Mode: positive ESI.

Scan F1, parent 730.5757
strong (>30%): 184.0754 [C5H15NO4P+] 727.4741 727.9766 730.5740 [C41H81NO7P+ precursor] 339.2916 [C21H39O3+]
medium (5-30%): 728.4768 367.3223 [C23H43O3+] 340.2961 589.5569 [C39H73O3+] 392.2997 [C27H38NO+]
Call: Tentative composition C41H81NO7P+. Class: Glycerophospholipids. This scan alone may not settle the call. tR 9.9 min.

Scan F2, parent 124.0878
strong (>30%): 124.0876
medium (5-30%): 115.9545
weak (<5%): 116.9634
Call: Tentative composition C6H10N3+. This scan alone may not settle the call. tR 9.6 min.

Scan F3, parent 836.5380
strong (>30%): 184.0744 [C5H15NO4P+] 651.5323 653.5495 836.5292
medium (5-30%): 652.5488 [C39H75NO4P+] 696.5078 695.5065 [C40H72O7P+] 834.5903 121.1024 [C9H13+] 655.5623
Call: Likely formula C46H78NO10P ([M+H]+, ion C46H79NO10P+). Class: Glycerophospholipids. This scan alone may not settle the call. tR 9.7 min.

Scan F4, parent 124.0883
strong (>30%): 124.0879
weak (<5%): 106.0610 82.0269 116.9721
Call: Tentative composition C6H10N3+. This scan alone may not settle the call. tR 9.6 min.

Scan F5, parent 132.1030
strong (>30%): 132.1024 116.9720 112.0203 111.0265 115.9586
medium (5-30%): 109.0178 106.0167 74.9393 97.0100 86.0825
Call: Tentative composition C6H14NO2+. Some main peaks are unassigned, so the spectrum may be mixed. tR 10.1 min.

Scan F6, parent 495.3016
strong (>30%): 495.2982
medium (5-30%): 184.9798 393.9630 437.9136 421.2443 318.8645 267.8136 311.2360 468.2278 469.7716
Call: Tentative composition C31H40N2NaO2+. This ion alone may not settle the call. tR 9.3 min.

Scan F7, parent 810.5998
strong (>30%): 184.0763 810.5968
medium (5-30%): 146.9824 808.5906 627.5250 629.5502 86.0971 [C5H12N+]
weak (<5%): 628.5569 791.5539
Call: Probably PC 38:4, C46H84NO8P, as [M+H]+. tR 9.6 min.

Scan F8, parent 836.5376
strong (>30%): 651.5363 184.0758 652.5383 836.5475 [C46H79NO10P+ precursor] 653.5546 [C43H73O4+]
medium (5-30%): 834.6058 655.5665 463.2335 131.0860 [C10H11+] 207.9979
Call: Ion formula C46H79NO10P+; adduct and structure open. Class: Glycerophospholipids. This scan alone may not settle the call. tR 9.8 min.

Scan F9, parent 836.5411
strong (>30%): 184.0748 [C5H15NO4P+] 651.5327 652.5425
medium (5-30%): 836.5439 [C46H79NO10P+ precursor] 697.5173 698.5143 [C39H73NO7P+] 834.6024 653.5439 650.5147 649.5315
Call: Tentative composition C46H79NO10P+. tR 10.0 min.

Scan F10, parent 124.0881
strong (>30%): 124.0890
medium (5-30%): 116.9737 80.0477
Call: Tentative composition C6H10N3+. This scan alone may not settle the call. tR 10.2 min.

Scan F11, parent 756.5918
strong (>30%): 184.0752 [C5H15NO4P+]
medium (5-30%): 367.3220 [C23H43O3+] 756.5869
weak (<5%): 754.0145 390.2802
Call: Tentative composition C43H83NO7P+. Class: Glycerophospholipids. tR 10.1 min.

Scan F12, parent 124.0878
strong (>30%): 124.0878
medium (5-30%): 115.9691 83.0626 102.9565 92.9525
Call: Tentative composition C6H10N3+. This scan alone may not settle the call. tR 9.6 min.

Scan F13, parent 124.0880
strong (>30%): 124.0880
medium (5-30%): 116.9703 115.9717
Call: Tentative composition C6H10N3+. This scan alone may not settle the call. tR 9.4 min.

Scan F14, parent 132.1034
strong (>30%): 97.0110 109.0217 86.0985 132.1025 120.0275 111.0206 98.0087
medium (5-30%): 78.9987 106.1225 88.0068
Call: Likely formula C6H13NO2 ([M+H]+, ion C6H14NO2+). Some main peaks are unassigned, so the spectrum may be mixed. tR 9.3 min.

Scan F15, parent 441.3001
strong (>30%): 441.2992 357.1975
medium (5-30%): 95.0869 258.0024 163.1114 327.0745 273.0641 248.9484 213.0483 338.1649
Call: Ion formula C26H42NaO4+; adduct and structure open. This ion alone may not settle the call. Some main peaks are unassigned, so the spectrum may be mixed. tR 10.2 min.

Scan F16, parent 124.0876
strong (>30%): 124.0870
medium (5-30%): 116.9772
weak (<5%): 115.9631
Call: Tentative composition C6H10N3+. tR 9.7 min.

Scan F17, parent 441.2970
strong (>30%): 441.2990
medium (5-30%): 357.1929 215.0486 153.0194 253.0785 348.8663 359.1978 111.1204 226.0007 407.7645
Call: Tentative composition C26H42NaO4+. This ion alone may not settle the call. tR 10.1 min.

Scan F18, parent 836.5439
strong (>30%): 651.5345 184.0741 [C5H15NO4P+] 836.5355 652.5268
medium (5-30%): 653.5508 834.5192 146.9855 [C4H4O4P+] 655.5619 656.5681 [C42H74NO4+] 399.2784 [C22H39O6+]
Call: Likely formula C46H78NO10P ([M+H]+, ion C46H79NO10P+). Class: Glycerophospholipids. tR 10.1 min.

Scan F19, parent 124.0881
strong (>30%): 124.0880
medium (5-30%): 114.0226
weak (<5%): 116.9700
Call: Tentative composition C6H10N3+. This scan alone may not settle the call. tR 9.7 min.

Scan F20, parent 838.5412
strong (>30%): 651.5331 838.5435 [C49H77NO8P+ precursor] 184.0750 [C5H15NO4P+] 697.5196 836.5508 652.5363 [C42H70NO4+] 655.5689 698.5236
medium (5-30%): 653.5497 207.9966
Call: Tentative composition C49H77NO8P+. tR 10.0 min.

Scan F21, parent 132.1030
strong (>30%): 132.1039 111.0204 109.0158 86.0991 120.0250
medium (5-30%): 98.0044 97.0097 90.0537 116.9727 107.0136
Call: Tentative composition C6H14NO2+. Some main peaks are unassigned, so the spectrum may be mixed. tR 10.3 min.

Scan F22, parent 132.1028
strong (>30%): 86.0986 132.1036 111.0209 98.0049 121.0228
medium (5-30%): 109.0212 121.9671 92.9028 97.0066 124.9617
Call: Ion formula C6H14NO2+; adduct and structure open. Some main peaks are unassigned, so the spectrum may be mixed. tR 10.2 min.

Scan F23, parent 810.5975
strong (>30%): 184.0746 [C5H15NO4P+]
medium (5-30%): 810.5978 [C46H85NO8P+ precursor] 808.5864 751.5291 [C43H76O8P+] 627.5372 629.5441
weak (<5%): 185.0767
Call: Probably PC 38:4, C46H84NO8P, as [M+H]+. tR 9.4 min.

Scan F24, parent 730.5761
strong (>30%): 184.0751 [C5H15NO4P+] 730.5753 [C41H81NO7P+ precursor] 339.2909 [C21H39O3+] 727.9753
medium (5-30%): 727.4747 728.4813 340.2949 367.3221 [C23H43O3+] 392.2973 589.5566 [C39H73O3+]
Call: Tentative composition C41H81NO7P+. Class: Glycerophospholipids. tR 10.0 min.

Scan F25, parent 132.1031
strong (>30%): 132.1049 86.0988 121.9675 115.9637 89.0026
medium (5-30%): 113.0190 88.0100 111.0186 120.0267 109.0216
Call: Neutral losses: CH2O2 to 86.0988. No confident formula. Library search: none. tR 10.2 min.

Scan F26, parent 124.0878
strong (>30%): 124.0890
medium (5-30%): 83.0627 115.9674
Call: Tentative composition C6H10N3+. This scan alone may not settle the call. tR 9.5 min.

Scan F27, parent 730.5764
strong (>30%): 184.0749 [C5H15NO4P+] 339.2913 [C21H39O3+]
medium (5-30%): 727.9756 727.4709 730.5739 [C41H81NO7P+ precursor] 367.3255 [C23H43O3+] 589.5591 [C39H73O3+] 392.2960 728.4798 340.2964
Call: Tentative composition C41H81NO7P+. Class: Glycerophospholipids. tR 10.0 min.

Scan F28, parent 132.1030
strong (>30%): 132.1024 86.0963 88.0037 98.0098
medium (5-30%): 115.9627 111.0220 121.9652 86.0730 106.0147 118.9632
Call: Likely formula C6H13NO2 ([M+H]+, ion C6H14NO2+). tR 9.5 min.

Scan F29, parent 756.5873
strong (>30%): 184.0753 [C5H15NO4P+]
medium (5-30%): 367.3220 [C23H43O3+] 756.5856 754.5193 754.0184 755.0236
weak (<5%): 615.5714 368.3258
Call: Likely formula C43H82NO7P ([M+H]+, ion C43H83NO7P+). Class: Glycerophospholipids. tR 10.2 min.

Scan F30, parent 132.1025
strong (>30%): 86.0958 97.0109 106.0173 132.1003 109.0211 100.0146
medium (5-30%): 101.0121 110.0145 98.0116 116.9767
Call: Likely formula C6H13NO2 ([M+H]+, ion C6H14NO2+). Some main peaks are unassigned, so the spectrum may be mixed. tR 9.7 min.

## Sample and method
Sample origin: Mus musculus
Instrument: Bruker impact HD (Q-TOF)
Sample metadata: material: maternal brain; time: embryonic day 17.5
Dataset: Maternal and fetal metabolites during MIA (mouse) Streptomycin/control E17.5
Keywords: microbiome, fetomaternal, pregnancy, antibiotics
MassIVE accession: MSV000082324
